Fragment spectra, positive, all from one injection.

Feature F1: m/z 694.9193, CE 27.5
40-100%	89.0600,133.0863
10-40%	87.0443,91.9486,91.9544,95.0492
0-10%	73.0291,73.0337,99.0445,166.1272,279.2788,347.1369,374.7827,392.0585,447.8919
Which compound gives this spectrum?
Low-mass fragments fit 89.0600 C4H9O2+, 87.0443 C4H7O2+, 73.0291 C3H5O2+. Possible markers: 89.0600 (polyethylene glycol unit). No formula scored well. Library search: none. Observed at 97 s.

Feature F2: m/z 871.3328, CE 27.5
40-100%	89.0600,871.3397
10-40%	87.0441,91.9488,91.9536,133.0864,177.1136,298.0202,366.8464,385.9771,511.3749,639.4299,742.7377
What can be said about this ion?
Low-mass fragments fit 89.0600 C4H9O2+, 87.0441 C4H7O2+. Possible markers: 89.0600 (polyethylene glycol unit). No formula scored well. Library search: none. Observed at 100 s.

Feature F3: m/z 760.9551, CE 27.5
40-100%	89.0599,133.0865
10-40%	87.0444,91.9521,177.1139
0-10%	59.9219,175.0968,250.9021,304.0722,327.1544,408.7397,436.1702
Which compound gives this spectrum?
Low-mass fragments fit 89.0599 C4H9O2+, 87.0444 C4H7O2+. Possible markers: 89.0599 (polyethylene glycol unit). No formula scored well. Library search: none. The spectrum may be mixed. Observed at 100 s.

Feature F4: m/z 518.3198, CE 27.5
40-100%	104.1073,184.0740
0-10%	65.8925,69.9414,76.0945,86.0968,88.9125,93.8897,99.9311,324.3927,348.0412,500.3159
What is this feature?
Likely formula C26H48NO7P ([M+H]+, ion C26H49NO7P+). (p = 0.89). Observed at 101 s.

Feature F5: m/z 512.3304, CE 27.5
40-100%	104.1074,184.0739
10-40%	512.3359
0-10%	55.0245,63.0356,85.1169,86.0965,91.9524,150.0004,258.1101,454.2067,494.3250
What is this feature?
Tentatively the lipid LPC 16:0;O (C24H50NO8P, [M+H]+). This ion alone may not settle the call. (p = 0.75). Observed at 102 s.

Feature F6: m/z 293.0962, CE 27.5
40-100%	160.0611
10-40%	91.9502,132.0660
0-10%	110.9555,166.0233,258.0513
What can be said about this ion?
Ion formula probably C10H17N2O8+. (p = 0.69). Observed at 103 s.
Candidates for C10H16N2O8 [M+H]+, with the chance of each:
- EDTA, O=C(O)CN(CCN(CC(=O)O)CC(=O)O)CC(=O)O (0.21)
- EDDS, O=C(O)CC(NCCNC(CC(=O)O)C(=O)O)C(=O)O (0.04)
- other (0.75)

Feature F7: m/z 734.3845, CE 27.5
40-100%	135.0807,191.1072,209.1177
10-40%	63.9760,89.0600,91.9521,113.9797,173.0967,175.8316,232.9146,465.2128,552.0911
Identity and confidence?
Low-mass fragments fit 89.0600 C4H9O2+. Possible markers: 89.0600 (polyethylene glycol unit). Formula candidates: C49H52NO5+, score 0.24. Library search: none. Observed at 107 s.

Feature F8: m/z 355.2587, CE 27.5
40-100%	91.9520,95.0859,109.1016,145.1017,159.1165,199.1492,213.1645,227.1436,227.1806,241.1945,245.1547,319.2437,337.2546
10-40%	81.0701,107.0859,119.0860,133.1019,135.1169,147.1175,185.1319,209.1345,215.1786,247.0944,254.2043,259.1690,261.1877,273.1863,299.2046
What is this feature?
Low-mass fragments fit 147.1175 C11H15+, 145.1017 C11H13+, 135.1169 C10H15+, 133.1019 C10H13+, 109.1016 C8H13+, 107.0859 C8H11+, 95.0859 C7H11+, 81.0701 C6H9+. No formula scored well. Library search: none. Observed at 114 s.

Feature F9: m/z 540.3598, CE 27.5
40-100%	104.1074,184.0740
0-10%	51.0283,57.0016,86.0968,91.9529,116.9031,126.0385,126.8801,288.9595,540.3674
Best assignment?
Low-mass fragments fit 104.1074 C5H14NO+, 86.0968 C5H12N+. Possible markers: 104.1074 (choline). No formula scored well. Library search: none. Observed at 114 s.

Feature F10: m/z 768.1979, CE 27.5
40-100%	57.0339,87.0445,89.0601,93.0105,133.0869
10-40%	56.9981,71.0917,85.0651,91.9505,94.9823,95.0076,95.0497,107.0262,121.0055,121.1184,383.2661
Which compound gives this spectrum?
Low-mass fragments fit 133.0869 C6H13O3+, 89.0601 C4H9O2+, 87.0445 C4H7O2+, 57.0339 C3H5O+, 56.9981 C2HO2+. Possible markers: 133.0869 (polyethylene glycol unit), 89.0601 (polyethylene glycol unit). No formula scored well. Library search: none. Observed at 120 s.

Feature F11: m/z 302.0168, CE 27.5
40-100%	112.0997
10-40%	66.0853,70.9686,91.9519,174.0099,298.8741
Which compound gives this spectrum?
Formula candidates: C11H13ClN3OS2+, score 0.08. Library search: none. Observed at 120 s.

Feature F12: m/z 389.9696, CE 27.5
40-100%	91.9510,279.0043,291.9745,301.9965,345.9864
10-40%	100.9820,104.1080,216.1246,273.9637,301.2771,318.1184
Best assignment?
Likely inorganic or metal-containing ion. (p = 0.80). Observed at 120 s.

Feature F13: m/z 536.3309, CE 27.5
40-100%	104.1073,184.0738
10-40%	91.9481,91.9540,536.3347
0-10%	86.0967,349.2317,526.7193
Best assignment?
Tentatively the lipid LPC 18:2;O (C26H50NO8P, [M+H]+). (p = 0.93). Observed at 128 s.

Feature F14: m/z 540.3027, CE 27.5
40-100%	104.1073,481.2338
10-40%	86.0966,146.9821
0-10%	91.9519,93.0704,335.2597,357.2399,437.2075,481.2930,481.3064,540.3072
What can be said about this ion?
Likely formula C26H48NO7P ([M+Na]+, ion C26H48NNaO7P+). (p = 0.97). Observed at 136 s.

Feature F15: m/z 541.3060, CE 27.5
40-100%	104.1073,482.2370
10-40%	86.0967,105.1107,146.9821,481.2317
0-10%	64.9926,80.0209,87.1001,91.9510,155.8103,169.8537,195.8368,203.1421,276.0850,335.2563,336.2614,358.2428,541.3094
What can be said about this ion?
Neutral losses: C3H9N to 482.2370. Tentatively the lipid LPC 18:3 (C26H48NO7P, [M+Na]+). What was isolated is the M+1 isotope of that ion. (p = 0.68). Observed at 136 s.

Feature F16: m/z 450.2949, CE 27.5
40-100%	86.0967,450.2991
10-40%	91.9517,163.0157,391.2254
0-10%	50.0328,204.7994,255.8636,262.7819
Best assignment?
The ion is C22H45NO6P+. Class: Glycerophospholipids. This scan alone may not settle the call. (p = 0.95). Observed at 137 s.

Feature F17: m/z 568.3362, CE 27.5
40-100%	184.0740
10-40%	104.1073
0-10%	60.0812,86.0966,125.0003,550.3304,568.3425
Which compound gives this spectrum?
Tentatively the lipid LPC 22:6 (C30H50NO7P, [M+H]+). (p = 0.55). Observed at 142 s.

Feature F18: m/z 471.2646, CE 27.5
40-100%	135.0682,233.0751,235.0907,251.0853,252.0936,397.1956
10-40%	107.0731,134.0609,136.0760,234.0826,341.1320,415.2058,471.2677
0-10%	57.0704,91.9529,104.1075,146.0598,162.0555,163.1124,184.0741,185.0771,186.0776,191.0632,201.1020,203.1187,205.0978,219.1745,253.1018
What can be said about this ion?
Neutral losses: C4H8 to 415.2058. Low-mass fragments fit 104.1075 C5H14NO+. No formula scored well. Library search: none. Observed at 142 s.

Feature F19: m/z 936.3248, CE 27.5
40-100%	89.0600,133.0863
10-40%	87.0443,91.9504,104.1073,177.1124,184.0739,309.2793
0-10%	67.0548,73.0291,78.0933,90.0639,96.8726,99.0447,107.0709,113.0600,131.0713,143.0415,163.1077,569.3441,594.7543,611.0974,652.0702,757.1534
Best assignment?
Low-mass fragments fit 131.0713 C6H11O3+, 107.0709 C4H11O3+, 104.1073 C5H14NO+, 89.0600 C4H9O2+, 87.0443 C4H7O2+, 73.0291 C3H5O2+, 67.0548 C5H7+. Possible markers: 104.1073 (choline), 89.0600 (polyethylene glycol unit). No formula scored well. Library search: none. The spectrum may be mixed. Observed at 146 s.

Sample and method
Organism: Mus musculus
MS platform: Thermo Q Exactive Orbitrap
Medium: control diet
Treatment: dimethyl fumarate
Material: blood plasma
This injection: chromatography: Reversed phase; Thermo Acclaim C30 (150 x 2.1mm,3um); diet: ctrl; sample source: Plasma
Title: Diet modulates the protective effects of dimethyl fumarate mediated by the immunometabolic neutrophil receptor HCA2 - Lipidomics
